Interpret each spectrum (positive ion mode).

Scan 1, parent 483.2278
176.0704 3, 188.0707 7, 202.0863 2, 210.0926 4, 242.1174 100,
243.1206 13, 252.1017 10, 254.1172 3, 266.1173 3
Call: Possibly a dimer of the ion at 242.1174. No confident formula. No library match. RT 334 s.

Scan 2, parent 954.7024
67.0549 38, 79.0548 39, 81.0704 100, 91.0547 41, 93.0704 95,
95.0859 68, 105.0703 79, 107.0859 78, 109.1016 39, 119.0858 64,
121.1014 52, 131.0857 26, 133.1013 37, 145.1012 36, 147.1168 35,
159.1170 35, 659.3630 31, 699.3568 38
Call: Fragments with one fitting formula: 159.1170 C12H15+, 147.1168 C11H15+, 145.1012 C11H13+, 131.0857 C10H11+, 119.0858 C9H11+, 109.1016 C8H13+, 107.0859 C8H11+, 105.0703 C8H9+, 95.0859 C7H11+, 93.0704 C7H9+, 91.0547 C7H7+, 81.0704 C6H9+, 79.0548 C6H7+, 67.0549 C5H7+. No confident formula. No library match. RT 506 s.

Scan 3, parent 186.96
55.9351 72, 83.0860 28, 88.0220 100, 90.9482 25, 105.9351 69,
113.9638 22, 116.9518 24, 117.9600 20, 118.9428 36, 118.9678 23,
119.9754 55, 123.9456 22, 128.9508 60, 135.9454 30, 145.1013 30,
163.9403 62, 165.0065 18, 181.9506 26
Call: Reads as inorganic or metal-containing ion. Confidence 0.80. RT 315 s.

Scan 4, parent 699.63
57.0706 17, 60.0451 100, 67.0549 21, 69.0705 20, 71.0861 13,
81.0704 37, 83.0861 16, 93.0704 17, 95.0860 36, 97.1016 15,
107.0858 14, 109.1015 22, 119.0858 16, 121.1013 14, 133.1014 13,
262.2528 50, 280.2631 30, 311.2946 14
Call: Fragments with one fitting formula: 119.0858 C9H11+, 109.1015 C8H13+, 107.0858 C8H11+, 97.1016 C7H13+, 95.0860 C7H11+, 93.0704 C7H9+, 83.0861 C6H11+, 81.0704 C6H9+, 71.0861 C5H11+, 69.0705 C5H9+, 67.0549 C5H7+. No confident formula. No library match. RT 513 s.

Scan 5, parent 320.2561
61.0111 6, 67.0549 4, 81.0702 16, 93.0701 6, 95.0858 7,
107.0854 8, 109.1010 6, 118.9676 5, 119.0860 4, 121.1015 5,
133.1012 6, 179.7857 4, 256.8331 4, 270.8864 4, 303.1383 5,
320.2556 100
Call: Fragments with one fitting formula: 119.0860 C9H11+, 109.1010 C8H13+, 107.0854 C8H11+, 95.0858 C7H11+, 93.0701 C7H9+, 81.0702 C6H9+. No confident formula. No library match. RT 369 s.

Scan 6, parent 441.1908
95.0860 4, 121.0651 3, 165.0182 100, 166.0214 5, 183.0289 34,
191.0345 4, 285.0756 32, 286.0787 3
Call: No confident formula. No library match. RT 295 s.

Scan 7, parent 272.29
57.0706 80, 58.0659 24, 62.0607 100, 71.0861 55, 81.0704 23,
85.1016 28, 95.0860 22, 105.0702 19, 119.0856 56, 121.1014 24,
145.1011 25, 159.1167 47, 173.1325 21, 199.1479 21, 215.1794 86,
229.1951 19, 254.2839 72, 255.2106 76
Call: Fragments with one fitting formula: 71.0861 C5H11+. No confident formula. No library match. RT 324 s.

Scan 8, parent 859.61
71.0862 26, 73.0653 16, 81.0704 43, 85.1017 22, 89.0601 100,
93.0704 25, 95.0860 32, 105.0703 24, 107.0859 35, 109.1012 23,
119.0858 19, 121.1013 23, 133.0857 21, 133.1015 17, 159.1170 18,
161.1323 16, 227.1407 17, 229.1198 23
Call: Fragments with one fitting formula: 161.1323 C12H17+, 159.1170 C12H15+, 119.0858 C9H11+, 109.1012 C8H13+, 107.0859 C8H11+, 105.0703 C8H9+, 95.0860 C7H11+, 93.0704 C7H9+, 89.0601 C4H9O2+, 85.1017 C6H13+, 81.0704 C6H9+, 73.0653 C4H9O+, 71.0862 C5H11+. No confident formula. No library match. RT 516 s.

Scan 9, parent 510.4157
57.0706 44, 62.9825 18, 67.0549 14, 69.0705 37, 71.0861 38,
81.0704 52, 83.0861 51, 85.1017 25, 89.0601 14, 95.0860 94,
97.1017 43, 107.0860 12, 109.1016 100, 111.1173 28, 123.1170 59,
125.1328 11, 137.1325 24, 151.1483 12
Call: Fragments with one fitting formula: 151.1483 C11H19+, 137.1325 C10H17+, 125.1328 C9H17+, 123.1170 C9H15+, 111.1173 C8H15+, 109.1016 C8H13+, 107.0860 C8H11+, 97.1017 C7H13+, 95.0860 C7H11+, 89.0601 C4H9O2+, 85.1017 C6H13+, 83.0861 C6H11+, 81.0704 C6H9+, 71.0861 C5H11+, 69.0705 C5H9+. No confident formula. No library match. RT 492 s.

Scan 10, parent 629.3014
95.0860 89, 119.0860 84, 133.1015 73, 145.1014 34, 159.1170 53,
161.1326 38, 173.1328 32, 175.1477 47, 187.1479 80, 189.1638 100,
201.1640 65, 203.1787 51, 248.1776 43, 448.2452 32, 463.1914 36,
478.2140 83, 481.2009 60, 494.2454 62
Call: Fragments with one fitting formula: 173.1328 C13H17+, 161.1326 C12H17+, 159.1170 C12H15+, 145.1014 C11H13+, 119.0860 C9H11+, 95.0860 C7H11+. No confident formula. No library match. RT 275 s.

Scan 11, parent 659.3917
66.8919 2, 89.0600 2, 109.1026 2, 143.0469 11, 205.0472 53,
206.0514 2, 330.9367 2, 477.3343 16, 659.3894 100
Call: No confident formula. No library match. RT 357 s.

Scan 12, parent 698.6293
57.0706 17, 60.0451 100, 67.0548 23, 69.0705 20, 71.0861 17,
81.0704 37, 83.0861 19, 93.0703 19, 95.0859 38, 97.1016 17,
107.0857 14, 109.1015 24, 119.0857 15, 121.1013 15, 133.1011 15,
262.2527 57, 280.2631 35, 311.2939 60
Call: Fragments with one fitting formula: 119.0857 C9H11+, 109.1015 C8H13+, 107.0857 C8H11+, 97.1016 C7H13+, 95.0859 C7H11+, 93.0703 C7H9+, 83.0861 C6H11+, 81.0704 C6H9+, 71.0861 C5H11+, 69.0705 C5H9+, 67.0548 C5H7+. No confident formula. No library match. RT 517 s.

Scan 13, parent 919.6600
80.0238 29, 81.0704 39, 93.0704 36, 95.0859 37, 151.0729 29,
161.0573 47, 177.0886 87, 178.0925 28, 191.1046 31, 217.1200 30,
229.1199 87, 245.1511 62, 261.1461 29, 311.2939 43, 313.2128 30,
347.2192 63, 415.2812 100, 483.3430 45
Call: Fragments with one fitting formula: 95.0859 C7H11+, 93.0704 C7H9+, 81.0704 C6H9+. No confident formula. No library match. RT 496 s.

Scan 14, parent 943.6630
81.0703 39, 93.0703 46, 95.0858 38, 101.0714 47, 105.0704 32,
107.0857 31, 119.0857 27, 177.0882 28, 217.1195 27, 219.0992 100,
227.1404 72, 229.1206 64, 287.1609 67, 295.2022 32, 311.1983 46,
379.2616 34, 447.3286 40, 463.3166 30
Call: Fragments with one fitting formula: 119.0857 C9H11+, 107.0857 C8H11+, 105.0704 C8H9+, 101.0714 C4H9N2O+, 95.0858 C7H11+, 93.0703 C7H9+, 81.0703 C6H9+. No confident formula. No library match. RT 511 s.

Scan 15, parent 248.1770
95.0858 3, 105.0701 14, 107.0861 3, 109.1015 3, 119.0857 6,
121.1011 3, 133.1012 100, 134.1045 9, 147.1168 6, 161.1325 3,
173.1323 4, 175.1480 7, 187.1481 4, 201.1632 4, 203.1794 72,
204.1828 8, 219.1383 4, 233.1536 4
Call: Fragments with one fitting formula: 147.1168 C11H15+, 119.0857 C9H11+, 105.0701 C8H9+. No confident formula. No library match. RT 349 s.

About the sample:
Sample origin: Euphorbiaceae
Instrument: Q-Exactive Plus
Preparation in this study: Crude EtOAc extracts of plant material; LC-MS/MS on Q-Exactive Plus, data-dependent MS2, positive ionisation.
Method: Q-Exactive Plus, ddMS2, positive mode
Material: plant crude extract
Setting: New Caledonia
Extract: ethyl acetate
Dataset: New Caledonian Euphorbiaceae part2
Accession: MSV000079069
